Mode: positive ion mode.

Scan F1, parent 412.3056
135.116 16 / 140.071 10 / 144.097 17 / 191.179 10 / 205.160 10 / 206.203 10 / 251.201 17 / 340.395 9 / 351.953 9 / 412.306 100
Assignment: Ion formula probably C23H42NO5+. It comes off at 291 s.

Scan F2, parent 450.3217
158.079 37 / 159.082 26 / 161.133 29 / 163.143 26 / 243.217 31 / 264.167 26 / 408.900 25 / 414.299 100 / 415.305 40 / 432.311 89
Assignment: Composition C26H44NO5+; not identified further. It comes off at 295 s.

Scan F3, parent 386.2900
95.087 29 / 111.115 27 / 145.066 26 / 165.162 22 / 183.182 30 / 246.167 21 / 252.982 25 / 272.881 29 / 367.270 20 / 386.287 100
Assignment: Ion formula probably C21H40NO5+. A better scan would help confirm this. It comes off at 298 s.

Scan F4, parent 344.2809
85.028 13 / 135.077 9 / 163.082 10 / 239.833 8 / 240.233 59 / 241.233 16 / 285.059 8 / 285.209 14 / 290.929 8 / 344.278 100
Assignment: Ion formula probably C19H38NO4+. It comes off at 302 s.

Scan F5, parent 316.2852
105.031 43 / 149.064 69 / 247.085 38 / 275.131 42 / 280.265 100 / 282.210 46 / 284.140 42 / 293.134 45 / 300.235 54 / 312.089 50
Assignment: Ion formula probably C18H38NO3+. Some main peaks are unassigned, so the spectrum may be mixed. It comes off at 302 s.

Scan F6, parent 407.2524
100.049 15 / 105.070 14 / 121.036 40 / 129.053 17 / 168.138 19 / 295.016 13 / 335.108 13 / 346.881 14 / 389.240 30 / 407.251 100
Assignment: Mass differences fit H2O to 389.240. Fragments with one fitting formula: 105.070 C8H9+, 100.049 C3H6N3O+. No formula scored well. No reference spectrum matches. It comes off at 302 s.

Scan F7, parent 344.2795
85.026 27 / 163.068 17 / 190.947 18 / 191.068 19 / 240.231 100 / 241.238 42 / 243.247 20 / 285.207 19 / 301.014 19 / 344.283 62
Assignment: Mass differences fit C3H9N to 285.207. Ranked ion formulas (unconfirmed): C19H38NO4+ (score 0.08, explains 28%). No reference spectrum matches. It comes off at 303 s.

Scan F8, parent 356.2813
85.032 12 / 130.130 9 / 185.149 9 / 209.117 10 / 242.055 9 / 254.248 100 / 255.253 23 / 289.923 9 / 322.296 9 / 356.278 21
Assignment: Ion formula probably C20H38NO4+. A better scan would help confirm this. It comes off at 304 s.
Peak formulas, by exact mass: 254.248 C16H32NO+; 356.278 precursor

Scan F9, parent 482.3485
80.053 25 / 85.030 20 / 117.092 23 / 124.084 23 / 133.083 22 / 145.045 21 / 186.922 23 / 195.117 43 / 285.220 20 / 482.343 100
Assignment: Ion formula probably C27H48NO6+. The call may need more than this one scan. Some main peaks are unassigned, so the spectrum may be mixed. It comes off at 305 s.

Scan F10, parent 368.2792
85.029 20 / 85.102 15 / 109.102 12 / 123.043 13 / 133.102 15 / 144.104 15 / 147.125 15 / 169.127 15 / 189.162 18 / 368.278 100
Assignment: Ion formula probably C21H38NO4+. It comes off at 306 s.

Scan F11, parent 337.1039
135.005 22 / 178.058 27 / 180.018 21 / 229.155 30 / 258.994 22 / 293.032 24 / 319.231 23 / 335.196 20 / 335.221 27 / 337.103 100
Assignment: Ion formula probably C18H18NaO5+. Another ion of the same compound would help confirm this. Some main peaks are unassigned, so the spectrum may be mixed. It comes off at 307 s.

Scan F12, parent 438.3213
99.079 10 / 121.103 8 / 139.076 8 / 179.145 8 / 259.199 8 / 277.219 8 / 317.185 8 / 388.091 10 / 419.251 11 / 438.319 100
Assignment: No formula scored well. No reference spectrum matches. It comes off at 308 s.

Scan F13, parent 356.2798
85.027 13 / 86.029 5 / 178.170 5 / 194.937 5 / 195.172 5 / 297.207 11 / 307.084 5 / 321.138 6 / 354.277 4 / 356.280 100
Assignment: Ion formula probably C20H38NO4+. It comes off at 309 s.

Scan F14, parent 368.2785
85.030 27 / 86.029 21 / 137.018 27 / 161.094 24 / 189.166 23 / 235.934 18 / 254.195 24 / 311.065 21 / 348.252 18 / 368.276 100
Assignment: Ion formula probably C21H38NO4+. A better scan would help confirm this. Some main peaks are unassigned, so the spectrum may be mixed. It comes off at 311 s.

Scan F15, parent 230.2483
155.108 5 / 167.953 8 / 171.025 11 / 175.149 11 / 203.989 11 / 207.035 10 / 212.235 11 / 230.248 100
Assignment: Ion formula probably C14H32NO+. A better scan would help confirm this. It comes off at 311 s.

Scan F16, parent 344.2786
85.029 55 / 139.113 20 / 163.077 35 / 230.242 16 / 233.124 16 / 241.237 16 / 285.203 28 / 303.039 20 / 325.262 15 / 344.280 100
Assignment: Ion formula probably C19H38NO4+. It comes off at 312 s.
Peak formulas, by exact mass: 85.029 C4H5O2+; 139.113 C9H15O+; 163.077 C10H11O2+; 285.203 C16H29O4+; 344.280 precursor

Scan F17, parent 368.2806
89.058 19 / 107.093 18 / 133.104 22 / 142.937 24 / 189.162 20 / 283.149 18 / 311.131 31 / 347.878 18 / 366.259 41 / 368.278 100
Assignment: Ion formula probably C21H38NO4+. Some main peaks are unassigned, so the spectrum may be mixed. It comes off at 312 s.

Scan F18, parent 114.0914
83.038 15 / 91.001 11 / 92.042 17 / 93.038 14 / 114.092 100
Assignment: Ion formula probably C6H12NO+. It comes off at 314 s.

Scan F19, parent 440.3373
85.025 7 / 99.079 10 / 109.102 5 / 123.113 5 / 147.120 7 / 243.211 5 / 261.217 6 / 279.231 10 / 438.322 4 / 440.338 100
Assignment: Ion formula probably C25H46NO5+. It comes off at 317 s.

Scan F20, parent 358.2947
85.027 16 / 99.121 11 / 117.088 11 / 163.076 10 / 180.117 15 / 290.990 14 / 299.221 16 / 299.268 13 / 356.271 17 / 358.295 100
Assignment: Ion formula probably C20H40NO4+. A better scan would help confirm this. It comes off at 319 s.

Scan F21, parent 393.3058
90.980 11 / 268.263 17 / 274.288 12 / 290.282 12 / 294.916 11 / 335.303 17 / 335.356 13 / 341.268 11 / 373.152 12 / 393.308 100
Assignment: Ion formula probably C21H42N2NaO3+. Another ion of the same compound would help confirm this. It comes off at 321 s.

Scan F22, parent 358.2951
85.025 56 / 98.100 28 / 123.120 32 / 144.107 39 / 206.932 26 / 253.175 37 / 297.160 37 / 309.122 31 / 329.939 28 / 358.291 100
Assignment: Ion formula probably C20H40NO4+. A better scan would help confirm this. Some main peaks are unassigned, so the spectrum may be mixed. It comes off at 323 s.

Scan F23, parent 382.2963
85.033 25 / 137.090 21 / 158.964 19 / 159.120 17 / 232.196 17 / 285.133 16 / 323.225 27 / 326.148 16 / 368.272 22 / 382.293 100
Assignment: Ion formula probably C22H40NO4+. A better scan would help confirm this. Some main peaks are unassigned, so the spectrum may be mixed. It comes off at 326 s.

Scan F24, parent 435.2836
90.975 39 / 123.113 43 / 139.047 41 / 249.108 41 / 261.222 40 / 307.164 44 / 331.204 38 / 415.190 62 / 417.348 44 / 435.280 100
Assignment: No formula scored well. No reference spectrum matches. It comes off at 327 s.

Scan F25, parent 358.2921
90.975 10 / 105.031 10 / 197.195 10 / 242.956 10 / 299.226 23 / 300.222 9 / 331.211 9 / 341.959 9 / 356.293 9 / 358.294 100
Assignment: Ion formula probably C20H40NO4+. A better scan would help confirm this. It comes off at 328 s.

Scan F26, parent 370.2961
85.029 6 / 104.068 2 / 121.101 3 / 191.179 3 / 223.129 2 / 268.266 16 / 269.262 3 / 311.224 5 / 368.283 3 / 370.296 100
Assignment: Ion formula probably C21H40NO4+. It comes off at 328 s.

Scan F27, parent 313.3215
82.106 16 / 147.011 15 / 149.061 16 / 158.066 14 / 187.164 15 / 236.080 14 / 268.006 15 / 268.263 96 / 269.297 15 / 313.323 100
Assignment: Ion formula probably C19H41N2O+. A better scan would help confirm this. It comes off at 330 s.

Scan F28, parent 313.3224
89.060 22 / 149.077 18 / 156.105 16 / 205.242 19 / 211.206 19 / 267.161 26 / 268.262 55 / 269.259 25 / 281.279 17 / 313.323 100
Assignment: Ion formula probably C19H41N2O+. A better scan would help confirm this. It comes off at 333 s.

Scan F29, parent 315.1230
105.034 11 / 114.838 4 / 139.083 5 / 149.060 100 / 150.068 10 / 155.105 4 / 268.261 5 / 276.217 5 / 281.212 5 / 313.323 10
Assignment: Likely Diethylene glycol dibenzoate, O=C(OCCOCCOC(=O)c1ccccc1)c1ccccc1 (C18H18O5, [M+H]+). A better scan would help confirm this. It comes off at 334 s.
Chance of each structure for C18H18O5 [M+H]+: Diethylene glycol dibenzoate, O=C(OCCOCCOC(=O)c1ccccc1)c1ccccc1 (0.87); not listed (0.13)
Peak formulas, by exact mass: 105.034 C7H5O+ benzoyl; 149.060 C9H9O2+

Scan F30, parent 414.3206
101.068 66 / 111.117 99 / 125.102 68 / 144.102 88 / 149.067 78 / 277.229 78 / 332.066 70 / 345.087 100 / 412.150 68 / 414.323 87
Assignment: Fragments with one fitting formula: 111.117 C8H15+. No formula scored well. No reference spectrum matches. It comes off at 335 s.

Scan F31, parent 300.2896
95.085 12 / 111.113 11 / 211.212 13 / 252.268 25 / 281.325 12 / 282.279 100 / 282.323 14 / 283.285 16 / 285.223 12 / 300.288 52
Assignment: Likely formula C18H37NO2 ([M+H]+, ion C18H38NO2+). It comes off at 341 s.
Peak formulas, by exact mass: 95.085 C7H11+; 252.268 C17H34N+; 282.279 C18H36NO+; 300.288 precursor

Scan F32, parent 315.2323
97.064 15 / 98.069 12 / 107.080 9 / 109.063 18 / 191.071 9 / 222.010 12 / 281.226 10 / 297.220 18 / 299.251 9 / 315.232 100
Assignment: Composition C21H31O2+; not identified further. It comes off at 344 s.

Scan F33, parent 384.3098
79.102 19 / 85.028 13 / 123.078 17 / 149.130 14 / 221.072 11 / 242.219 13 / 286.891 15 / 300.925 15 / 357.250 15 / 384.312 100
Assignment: Composition C22H42NO4+; not identified further. A better scan would help confirm this. Some main peaks are unassigned, so the spectrum may be mixed. It comes off at 344 s.

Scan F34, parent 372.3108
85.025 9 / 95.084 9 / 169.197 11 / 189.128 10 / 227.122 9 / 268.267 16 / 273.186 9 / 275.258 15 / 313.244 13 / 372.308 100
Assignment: Ion formula probably C21H42NO4+. It comes off at 345 s.

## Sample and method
Source: Homo sapiens
Mass spectrometer: maXis
Study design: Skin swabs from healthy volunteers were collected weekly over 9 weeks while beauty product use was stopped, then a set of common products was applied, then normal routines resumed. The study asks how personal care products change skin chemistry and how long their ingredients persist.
This injection: material: skin swab, Armpit; clinical group: healthy; method: C18 positive ESI, maXis Q-TOF; time: week 0.5; treatment: personal products before study
Title: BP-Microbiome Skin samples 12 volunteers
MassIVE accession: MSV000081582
